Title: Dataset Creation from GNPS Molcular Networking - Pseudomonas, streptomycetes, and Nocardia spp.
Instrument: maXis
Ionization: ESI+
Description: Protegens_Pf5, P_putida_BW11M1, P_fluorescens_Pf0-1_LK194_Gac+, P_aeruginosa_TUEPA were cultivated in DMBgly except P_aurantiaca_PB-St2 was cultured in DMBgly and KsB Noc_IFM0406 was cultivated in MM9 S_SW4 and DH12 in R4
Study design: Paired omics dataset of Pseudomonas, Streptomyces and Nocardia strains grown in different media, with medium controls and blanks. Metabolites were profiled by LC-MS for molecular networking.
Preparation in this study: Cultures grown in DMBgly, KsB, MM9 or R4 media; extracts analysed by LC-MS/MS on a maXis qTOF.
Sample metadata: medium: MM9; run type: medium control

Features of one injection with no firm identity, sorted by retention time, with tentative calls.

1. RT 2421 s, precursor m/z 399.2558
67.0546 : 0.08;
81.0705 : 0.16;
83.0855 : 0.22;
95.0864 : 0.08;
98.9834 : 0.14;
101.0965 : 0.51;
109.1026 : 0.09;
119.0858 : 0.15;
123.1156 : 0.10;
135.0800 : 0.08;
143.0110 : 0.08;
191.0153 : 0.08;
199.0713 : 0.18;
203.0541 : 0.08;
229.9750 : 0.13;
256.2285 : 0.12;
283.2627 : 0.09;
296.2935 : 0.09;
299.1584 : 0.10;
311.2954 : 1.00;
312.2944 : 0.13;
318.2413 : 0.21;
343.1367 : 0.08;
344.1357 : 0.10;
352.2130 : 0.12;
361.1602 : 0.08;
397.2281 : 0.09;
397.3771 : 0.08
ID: Ion formula probably C18H40O7P+. A better scan would help confirm this.

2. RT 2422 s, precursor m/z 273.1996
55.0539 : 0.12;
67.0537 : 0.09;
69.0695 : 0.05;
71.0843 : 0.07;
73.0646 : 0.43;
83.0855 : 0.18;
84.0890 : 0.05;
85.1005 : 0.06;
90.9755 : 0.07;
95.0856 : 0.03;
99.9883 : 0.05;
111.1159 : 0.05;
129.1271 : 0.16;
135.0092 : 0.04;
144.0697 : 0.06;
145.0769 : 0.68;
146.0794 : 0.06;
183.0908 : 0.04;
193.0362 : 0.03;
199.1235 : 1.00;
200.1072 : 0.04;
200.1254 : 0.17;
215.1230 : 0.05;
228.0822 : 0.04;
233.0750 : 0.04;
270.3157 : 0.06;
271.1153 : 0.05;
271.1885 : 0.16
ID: By mass alone: 83.0855 C6H11+, 73.0646 C4H9O+, 69.0695 C5H9+, 67.0537 C5H7+, 55.0539 C4H7+.

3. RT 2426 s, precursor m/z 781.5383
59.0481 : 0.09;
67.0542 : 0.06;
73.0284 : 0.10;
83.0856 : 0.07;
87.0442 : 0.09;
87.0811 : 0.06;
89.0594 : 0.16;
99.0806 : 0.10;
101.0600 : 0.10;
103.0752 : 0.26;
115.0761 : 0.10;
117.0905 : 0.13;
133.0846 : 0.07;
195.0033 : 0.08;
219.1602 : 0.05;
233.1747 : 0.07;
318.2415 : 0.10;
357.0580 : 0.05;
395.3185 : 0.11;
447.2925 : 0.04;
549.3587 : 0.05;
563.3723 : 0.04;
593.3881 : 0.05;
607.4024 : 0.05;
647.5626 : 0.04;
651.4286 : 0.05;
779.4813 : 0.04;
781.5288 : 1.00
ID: By mass alone: 115.0761 C6H11O2+, 103.0752 C5H11O2+, 101.0600 C5H9O2+, 99.0806 C6H11O+, 89.0594 C4H9O2+, 87.0811 C5H11O+, 87.0442 C4H7O2+, 83.0856 C6H11+, 73.0284 C3H5O2+, 67.0542 C5H7+. Possible markers: 89.0594 (polyethylene glycol unit).

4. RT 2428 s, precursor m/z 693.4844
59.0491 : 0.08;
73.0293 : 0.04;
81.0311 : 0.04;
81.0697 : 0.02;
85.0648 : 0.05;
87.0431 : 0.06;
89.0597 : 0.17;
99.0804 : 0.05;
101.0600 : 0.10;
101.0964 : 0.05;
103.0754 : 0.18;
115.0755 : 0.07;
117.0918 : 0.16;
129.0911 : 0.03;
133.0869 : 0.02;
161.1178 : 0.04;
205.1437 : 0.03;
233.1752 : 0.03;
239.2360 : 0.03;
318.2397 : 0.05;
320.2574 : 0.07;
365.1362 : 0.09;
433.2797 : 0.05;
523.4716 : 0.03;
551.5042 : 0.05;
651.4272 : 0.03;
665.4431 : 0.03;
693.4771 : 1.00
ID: Ion formula probably C34H70NaO12+. This ion alone may not settle the call.
Peak formulas, by exact mass: 693.4771 precursor; 665.4431 C32H66NaO12+ loss of C2H4; 651.4272 C31H64NaO12+ loss of C3H6; 233.1752 C12H25O4+; 205.1437 C10H21O4+; 161.1178 C8H17O3+; 133.0869 C6H13O3+; 129.0911 C7H13O2+; 117.0918 C6H13O2+; 115.0755 C6H11O2+; 103.0754 C5H11O2+; 101.0964 C6H13O+; 101.0600 C5H9O2+; 99.0804 C6H11O+; 89.0597 C4H9O2+; 85.0648 C5H9O+; 81.0697 C6H9+; 81.0311 C3H6NaO+; 73.0293 C3H5O2+; 59.0491 C3H7O+

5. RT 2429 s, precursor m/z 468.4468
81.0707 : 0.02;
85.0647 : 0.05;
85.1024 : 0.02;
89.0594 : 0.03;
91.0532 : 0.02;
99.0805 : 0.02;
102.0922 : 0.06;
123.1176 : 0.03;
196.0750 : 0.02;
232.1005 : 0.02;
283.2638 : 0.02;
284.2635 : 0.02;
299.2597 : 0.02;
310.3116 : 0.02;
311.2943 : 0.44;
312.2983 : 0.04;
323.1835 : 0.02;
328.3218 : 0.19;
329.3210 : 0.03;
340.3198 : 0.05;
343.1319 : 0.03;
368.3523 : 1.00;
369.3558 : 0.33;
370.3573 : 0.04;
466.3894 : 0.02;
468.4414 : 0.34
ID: [M+H]+ of C29H57NO3; a weak lead is CCCCCCCCCCCCCCCCCC(=O)OCCN1C(C)(C)CC(O)CC1(C)C or something close to it. Likely class: Fatty Acyls.
Peak formulas, by exact mass: 468.4414 precursor; 368.3523 C23H46NO2+ loss of C6H12O; 328.3218 C20H42NO2+ loss of C9H16O; 311.2943 C20H39O2+ loss of C9H19NO; 102.0922 C5H12NO+; 85.0647 C5H9O+
Candidates for C29H57NO3 [M+H]+, with the chance of each: CCCCCCCCCCCCCCCCCC(=O)OCCN1C(C)(C)CC(O)CC1(C)C (0.60); not listed (0.40)

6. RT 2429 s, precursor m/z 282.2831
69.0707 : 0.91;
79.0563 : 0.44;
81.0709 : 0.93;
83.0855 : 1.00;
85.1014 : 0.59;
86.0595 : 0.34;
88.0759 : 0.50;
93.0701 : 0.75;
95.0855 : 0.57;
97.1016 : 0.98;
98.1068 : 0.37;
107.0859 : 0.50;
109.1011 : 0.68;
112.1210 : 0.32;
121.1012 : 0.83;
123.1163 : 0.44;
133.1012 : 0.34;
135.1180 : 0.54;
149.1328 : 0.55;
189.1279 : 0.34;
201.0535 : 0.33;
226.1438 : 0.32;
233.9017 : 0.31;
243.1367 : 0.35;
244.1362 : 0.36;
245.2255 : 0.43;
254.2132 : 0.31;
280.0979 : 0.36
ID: Ion formula C18H36NO+; adduct and structure open. A better scan would help confirm this.
Peak formulas, by exact mass: 149.1328 C11H17+ loss of C7H19NO; 133.1012 C10H13+ loss of C8H23NO; 123.1163 C9H15+ loss of C9H21NO; 121.1012 C9H13+ loss of C9H23NO; 109.1011 C8H13+ loss of C10H23NO; 107.0859 C8H11+ loss of C10H25NO; 97.1016 C7H13+ loss of C11H23NO; 95.0855 C7H11+ loss of C11H25NO; 93.0701 C7H9+ loss of C11H27NO; 88.0759 C4H10NO+ loss of C14H26; 86.0595 C4H8NO+ loss of C14H28; 85.1014 C6H13+ loss of C12H23NO; 83.0855 C6H11+ loss of C12H25NO; 81.0709 C6H9+; 69.0707 C5H9+

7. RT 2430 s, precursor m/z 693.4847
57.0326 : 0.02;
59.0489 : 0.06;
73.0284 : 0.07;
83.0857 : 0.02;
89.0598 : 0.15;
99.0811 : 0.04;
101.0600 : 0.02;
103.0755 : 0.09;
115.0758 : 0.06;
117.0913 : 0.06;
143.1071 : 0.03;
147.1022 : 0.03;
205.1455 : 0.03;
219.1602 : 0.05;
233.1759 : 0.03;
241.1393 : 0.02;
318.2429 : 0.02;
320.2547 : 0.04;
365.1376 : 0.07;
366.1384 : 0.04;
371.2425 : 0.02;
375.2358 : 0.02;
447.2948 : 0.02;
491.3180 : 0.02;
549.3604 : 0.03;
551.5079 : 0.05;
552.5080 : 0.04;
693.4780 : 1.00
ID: Ion formula probably C34H70NaO12+. This ion alone may not settle the call.
Peak formulas, by exact mass: 693.4780 precursor; 549.3604 C26H54NaO10+ loss of C8H16O2; 491.3180 C23H48NaO9+; 447.2948 C21H44NaO8+; 375.2358 C17H36NaO7+; 371.2425 C20H35O6+; 233.1759 C12H25O4+; 219.1602 C11H23O4+; 147.1022 C7H15O3+; 143.1071 C8H15O2+; 117.0913 C6H13O2+; 115.0758 C6H11O2+; 103.0755 C5H11O2+; 101.0600 C5H9O2+; 99.0811 C6H11O+; 89.0598 C4H9O2+; 83.0857 C6H11+; 73.0284 C3H5O2+; 59.0489 C3H7O+; 57.0326 C3H5O+

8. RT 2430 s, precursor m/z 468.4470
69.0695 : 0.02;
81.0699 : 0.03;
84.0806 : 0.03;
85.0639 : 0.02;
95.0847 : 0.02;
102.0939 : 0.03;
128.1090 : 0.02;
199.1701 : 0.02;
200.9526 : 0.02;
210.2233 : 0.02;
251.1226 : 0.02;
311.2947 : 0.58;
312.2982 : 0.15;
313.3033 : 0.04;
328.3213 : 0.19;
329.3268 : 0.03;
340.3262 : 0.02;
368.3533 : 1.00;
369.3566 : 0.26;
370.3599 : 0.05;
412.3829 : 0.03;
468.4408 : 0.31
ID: [M+H]+ of C29H57NO3; a weak lead is CCCCCCCCCCCCCCCCCC(=O)OCCN1C(C)(C)CC(O)CC1(C)C or something close to it.
Peak formulas, by exact mass: 468.4408 precursor; 368.3533 C23H46NO2+ loss of C6H12O; 328.3213 C20H42NO2+ loss of C9H16O; 311.2947 C20H39O2+ loss of C9H19NO
Candidates for C29H57NO3 [M+H]+, with the chance of each: CCCCCCCCCCCCCCCCCC(=O)OCCN1C(C)(C)CC(O)CC1(C)C (0.61); not listed (0.39)

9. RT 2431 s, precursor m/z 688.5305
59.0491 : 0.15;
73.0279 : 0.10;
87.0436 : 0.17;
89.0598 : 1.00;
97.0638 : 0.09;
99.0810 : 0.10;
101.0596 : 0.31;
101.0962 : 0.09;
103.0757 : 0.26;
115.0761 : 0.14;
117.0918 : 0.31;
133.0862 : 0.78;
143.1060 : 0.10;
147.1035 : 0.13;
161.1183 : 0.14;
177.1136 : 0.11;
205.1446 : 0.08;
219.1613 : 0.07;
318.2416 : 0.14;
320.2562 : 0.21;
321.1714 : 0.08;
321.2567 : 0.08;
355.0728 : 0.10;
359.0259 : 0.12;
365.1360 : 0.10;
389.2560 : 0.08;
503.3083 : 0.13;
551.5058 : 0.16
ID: Ion formula probably C34H74NO12+. A better scan would help confirm this.
Peak formulas, by exact mass: 503.3083 C22H47O12+ loss of C12H27N; 205.1446 C10H21O4+; 161.1183 C8H17O3+; 143.1060 C8H15O2+; 133.0862 C6H13O3+; 117.0918 C6H13O2+; 115.0761 C6H11O2+; 103.0757 C5H11O2+; 101.0962 C6H13O+; 101.0596 C5H9O2+; 99.0810 C6H11O+; 89.0598 C4H9O2+; 87.0436 C4H7O2+; 73.0279 C3H5O2+; 59.0491 C3H7O+
Candidates for C34H70O12 [M+NH4]+, with the chance of each: CCCCCCCCCCCCOCCOCCOCCOCCOCCOCCOCCOCCOCCOCCOCCO (0.13); not listed (0.87)

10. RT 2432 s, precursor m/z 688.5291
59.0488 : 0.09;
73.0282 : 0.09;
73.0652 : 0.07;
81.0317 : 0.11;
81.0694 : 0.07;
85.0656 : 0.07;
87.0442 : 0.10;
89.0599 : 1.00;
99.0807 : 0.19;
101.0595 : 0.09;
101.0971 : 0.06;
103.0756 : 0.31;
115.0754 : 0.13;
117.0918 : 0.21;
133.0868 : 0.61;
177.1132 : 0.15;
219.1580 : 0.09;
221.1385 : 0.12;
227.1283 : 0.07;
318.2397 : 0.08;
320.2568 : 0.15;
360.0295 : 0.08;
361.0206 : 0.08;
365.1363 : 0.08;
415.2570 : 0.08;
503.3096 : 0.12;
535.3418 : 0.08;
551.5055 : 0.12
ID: Ion formula probably C34H74NO12+. A better scan would help confirm this.
Peak formulas, by exact mass: 227.1283 C12H19O4+; 221.1385 C10H21O5+; 177.1132 C8H17O4+; 133.0868 C6H13O3+; 117.0918 C6H13O2+; 115.0754 C6H11O2+; 103.0756 C5H11O2+; 101.0971 C6H13O+; 101.0595 C5H9O2+; 99.0807 C6H11O+; 89.0599 C4H9O2+; 87.0442 C4H7O2+; 85.0656 C5H9O+; 81.0694 C6H9+; 73.0652 C4H9O+; 73.0282 C3H5O2+; 59.0488 C3H7O+
Candidates for C34H70O12 [M+NH4]+, with the chance of each: CCCCCCCCCCCCOCCOCCOCCOCCOCCOCCOCCOCCOCCOCCOCCO (0.13); not listed (0.87)

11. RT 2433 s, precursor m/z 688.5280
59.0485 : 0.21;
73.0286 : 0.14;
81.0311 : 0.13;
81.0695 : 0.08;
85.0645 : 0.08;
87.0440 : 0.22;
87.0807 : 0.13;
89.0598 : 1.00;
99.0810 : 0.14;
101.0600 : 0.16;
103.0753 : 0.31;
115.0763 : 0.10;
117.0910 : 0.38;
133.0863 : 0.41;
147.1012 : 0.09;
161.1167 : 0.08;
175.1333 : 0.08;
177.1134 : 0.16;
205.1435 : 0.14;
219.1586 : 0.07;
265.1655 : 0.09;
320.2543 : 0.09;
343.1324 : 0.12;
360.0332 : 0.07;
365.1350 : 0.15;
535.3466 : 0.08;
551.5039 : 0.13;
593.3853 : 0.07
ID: Likely formula C34H70O12 ([M+NH4]+, ion C34H74NO12+). Likely class: Organooxygen compounds.
Peak formulas, by exact mass: 265.1655 C12H25O6+; 219.1586 C11H23O4+; 205.1435 C10H21O4+; 175.1333 C9H19O3+; 161.1167 C8H17O3+; 147.1012 C7H15O3+; 133.0863 C6H13O3+; 117.0910 C6H13O2+; 115.0763 C6H11O2+; 103.0753 C5H11O2+; 101.0600 C5H9O2+; 99.0810 C6H11O+; 89.0598 C4H9O2+; 87.0807 C5H11O+; 87.0440 C4H7O2+; 85.0645 C5H9O+; 81.0695 C6H9+; 73.0286 C3H5O2+; 59.0485 C3H7O+
Candidates for C34H70O12 [M+NH4]+, with the chance of each: CCCCCCCCCCCCOCCOCCOCCOCCOCCOCCOCCOCCOCCOCCOCCO (0.21); CCCCCCCCCOCCOCCOCCOCCOCCOCCOCCOCCOCCOCCOCCOCCC (0.04); not listed (0.75)

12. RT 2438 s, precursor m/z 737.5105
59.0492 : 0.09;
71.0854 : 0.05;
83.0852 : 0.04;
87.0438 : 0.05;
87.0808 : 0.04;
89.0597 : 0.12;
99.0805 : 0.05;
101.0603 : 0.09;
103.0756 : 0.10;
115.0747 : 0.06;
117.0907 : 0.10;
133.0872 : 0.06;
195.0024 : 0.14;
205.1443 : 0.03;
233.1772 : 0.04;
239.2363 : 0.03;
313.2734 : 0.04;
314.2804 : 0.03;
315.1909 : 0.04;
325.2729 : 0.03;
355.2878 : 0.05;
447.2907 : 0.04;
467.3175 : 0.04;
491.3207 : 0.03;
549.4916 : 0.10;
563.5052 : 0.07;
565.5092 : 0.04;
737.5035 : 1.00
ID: By mass alone: 103.0756 C5H11O2+, 101.0603 C5H9O2+, 99.0805 C6H11O+, 89.0597 C4H9O2+, 87.0808 C5H11O+, 87.0438 C4H7O2+, 83.0852 C6H11+, 71.0854 C5H11+, 59.0492 C3H7O+. Possible markers: 89.0597 (polyethylene glycol unit).

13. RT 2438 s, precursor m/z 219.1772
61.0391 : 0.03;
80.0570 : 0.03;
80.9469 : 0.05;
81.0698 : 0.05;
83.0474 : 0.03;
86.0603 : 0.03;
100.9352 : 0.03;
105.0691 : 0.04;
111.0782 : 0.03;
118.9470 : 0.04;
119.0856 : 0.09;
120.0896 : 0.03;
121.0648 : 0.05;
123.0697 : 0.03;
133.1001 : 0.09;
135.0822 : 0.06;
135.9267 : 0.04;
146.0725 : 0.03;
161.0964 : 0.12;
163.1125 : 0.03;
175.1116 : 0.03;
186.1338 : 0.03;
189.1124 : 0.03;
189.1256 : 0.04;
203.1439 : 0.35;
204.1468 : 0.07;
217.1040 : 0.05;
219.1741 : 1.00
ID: Ion formula probably C15H23O+.
Peak formulas, by exact mass: 219.1741 precursor; 203.1439 C14H19O+ loss of CH4; 175.1116 C12H15O+ loss of C3H8; 163.1125 C11H15O+ loss of C4H8; 161.0964 C11H13O+ loss of C4H10; 121.0648 C8H9O+ loss of C7H14; 119.0856 C9H11+ loss of C6H12O; 105.0691 C8H9+ loss of C7H14O; 81.0698 C6H9+ loss of C9H14O

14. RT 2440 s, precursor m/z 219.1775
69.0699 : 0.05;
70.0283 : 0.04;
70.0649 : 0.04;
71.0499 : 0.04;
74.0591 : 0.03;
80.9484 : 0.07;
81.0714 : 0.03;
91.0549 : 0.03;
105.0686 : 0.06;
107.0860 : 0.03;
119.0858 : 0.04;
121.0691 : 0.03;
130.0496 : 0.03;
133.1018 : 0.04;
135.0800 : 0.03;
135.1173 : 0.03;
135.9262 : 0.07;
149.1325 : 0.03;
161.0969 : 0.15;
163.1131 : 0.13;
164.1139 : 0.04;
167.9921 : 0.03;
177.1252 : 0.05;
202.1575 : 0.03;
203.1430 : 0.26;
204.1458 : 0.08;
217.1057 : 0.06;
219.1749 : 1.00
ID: Precursor loses C4H8 to 163.1131.

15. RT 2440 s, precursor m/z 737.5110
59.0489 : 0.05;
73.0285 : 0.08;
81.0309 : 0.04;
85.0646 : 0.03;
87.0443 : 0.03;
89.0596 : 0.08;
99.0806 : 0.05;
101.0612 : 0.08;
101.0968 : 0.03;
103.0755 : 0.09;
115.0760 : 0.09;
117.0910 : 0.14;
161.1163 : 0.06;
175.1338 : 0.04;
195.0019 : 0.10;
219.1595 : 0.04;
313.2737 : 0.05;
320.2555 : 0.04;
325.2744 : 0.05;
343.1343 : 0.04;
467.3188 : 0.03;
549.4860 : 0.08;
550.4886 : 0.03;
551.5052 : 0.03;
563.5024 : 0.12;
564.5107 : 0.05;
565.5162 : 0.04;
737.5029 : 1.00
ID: By mass alone: 117.0910 C6H13O2+, 115.0760 C6H11O2+, 103.0755 C5H11O2+, 101.0968 C6H13O+, 99.0806 C6H11O+, 89.0596 C4H9O2+, 87.0443 C4H7O2+, 85.0646 C5H9O+, 73.0285 C3H5O2+, 59.0489 C3H7O+. Possible markers: 89.0596 (polyethylene glycol unit).

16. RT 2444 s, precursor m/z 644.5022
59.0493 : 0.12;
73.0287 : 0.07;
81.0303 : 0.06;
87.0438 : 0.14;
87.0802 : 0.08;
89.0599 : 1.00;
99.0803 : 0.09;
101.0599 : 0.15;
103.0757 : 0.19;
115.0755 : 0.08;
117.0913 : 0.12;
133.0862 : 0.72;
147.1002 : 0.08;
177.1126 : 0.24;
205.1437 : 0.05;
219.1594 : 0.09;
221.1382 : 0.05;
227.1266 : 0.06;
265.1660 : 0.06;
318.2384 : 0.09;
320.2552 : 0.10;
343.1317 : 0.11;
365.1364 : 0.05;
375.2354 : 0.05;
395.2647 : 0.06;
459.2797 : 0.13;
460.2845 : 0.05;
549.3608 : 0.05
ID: Ion formula probably C32H70NO11+. A better scan would help confirm this.
Peak formulas, by exact mass: 459.2797 C20H43O11+ loss of C12H27N; 221.1382 C10H21O5+; 219.1594 C11H23O4+; 205.1437 C10H21O4+; 177.1126 C8H17O4+; 133.0862 C6H13O3+; 117.0913 C6H13O2+; 115.0755 C6H11O2+; 103.0757 C5H11O2+; 101.0599 C5H9O2+; 99.0803 C6H11O+; 89.0599 C4H9O2+; 87.0802 C5H11O+; 87.0438 C4H7O2+; 73.0287 C3H5O2+; 59.0493 C3H7O+
Candidates for C32H66O11 [M+NH4]+, with the chance of each: CCCCCCCCCCCCOCCOCCOCCOCCOCCOCCOCCOCCOCCOCCO (0.27); not listed (0.73)

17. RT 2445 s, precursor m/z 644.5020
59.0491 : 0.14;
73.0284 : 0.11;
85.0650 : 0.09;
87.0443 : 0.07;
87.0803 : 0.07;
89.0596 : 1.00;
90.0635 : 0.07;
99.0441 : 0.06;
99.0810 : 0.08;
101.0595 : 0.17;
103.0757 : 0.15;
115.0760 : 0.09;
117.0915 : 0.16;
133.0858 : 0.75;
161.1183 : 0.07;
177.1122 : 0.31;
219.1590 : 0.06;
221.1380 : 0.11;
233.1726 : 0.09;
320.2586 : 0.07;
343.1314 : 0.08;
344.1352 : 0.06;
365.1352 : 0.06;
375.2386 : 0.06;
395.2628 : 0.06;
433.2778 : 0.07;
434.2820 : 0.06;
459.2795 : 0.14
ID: Ion formula probably C32H70NO11+.
Peak formulas, by exact mass: 459.2795 C20H43O11+ loss of C12H27N; 320.2586 C20H34NO2+; 221.1380 C10H21O5+; 219.1590 C11H23O4+; 177.1122 C8H17O4+; 161.1183 C8H17O3+; 133.0858 C6H13O3+; 117.0915 C6H13O2+; 115.0760 C6H11O2+; 103.0757 C5H11O2+; 101.0595 C5H9O2+; 99.0810 C6H11O+; 99.0441 C5H7O2+; 89.0596 C4H9O2+; 87.0803 C5H11O+; 87.0443 C4H7O2+; 85.0650 C5H9O+; 73.0284 C3H5O2+; 59.0491 C3H7O+
Candidates for C32H66O11 [M+NH4]+, with the chance of each: CCCCCCCCCCCCOCCOCCOCCOCCOCCOCCOCCOCCOCCOCCO (0.38); not listed (0.62)

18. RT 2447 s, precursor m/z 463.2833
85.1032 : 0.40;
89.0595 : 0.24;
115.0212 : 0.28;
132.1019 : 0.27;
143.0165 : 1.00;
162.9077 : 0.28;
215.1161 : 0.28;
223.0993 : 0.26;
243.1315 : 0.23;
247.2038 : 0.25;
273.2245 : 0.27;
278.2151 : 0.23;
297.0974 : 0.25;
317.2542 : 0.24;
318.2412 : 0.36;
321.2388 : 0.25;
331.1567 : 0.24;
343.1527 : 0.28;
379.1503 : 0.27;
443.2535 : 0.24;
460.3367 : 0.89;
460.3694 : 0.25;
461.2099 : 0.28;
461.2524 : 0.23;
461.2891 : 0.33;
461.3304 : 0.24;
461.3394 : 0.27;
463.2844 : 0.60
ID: By mass alone: 132.1019 C6H14NO2+, 89.0595 C4H9O2+. Possible markers: 89.0595 (polyethylene glycol unit).

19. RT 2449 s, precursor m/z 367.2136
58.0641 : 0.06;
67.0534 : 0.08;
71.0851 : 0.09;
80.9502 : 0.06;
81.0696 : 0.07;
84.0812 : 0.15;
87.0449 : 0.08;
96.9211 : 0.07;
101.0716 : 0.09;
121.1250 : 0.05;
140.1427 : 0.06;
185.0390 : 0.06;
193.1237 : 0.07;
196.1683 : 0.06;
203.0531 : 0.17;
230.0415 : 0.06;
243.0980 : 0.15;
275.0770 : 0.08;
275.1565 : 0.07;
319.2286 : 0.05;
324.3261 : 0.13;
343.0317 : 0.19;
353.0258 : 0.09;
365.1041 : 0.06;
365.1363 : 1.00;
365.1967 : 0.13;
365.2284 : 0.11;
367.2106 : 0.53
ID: By mass alone: 101.0716 C4H9N2O+, 84.0812 C5H10N+, 81.0696 C6H9+, 71.0851 C5H11+. Possible markers: 84.0812 (lysine or pipecolate immonium).
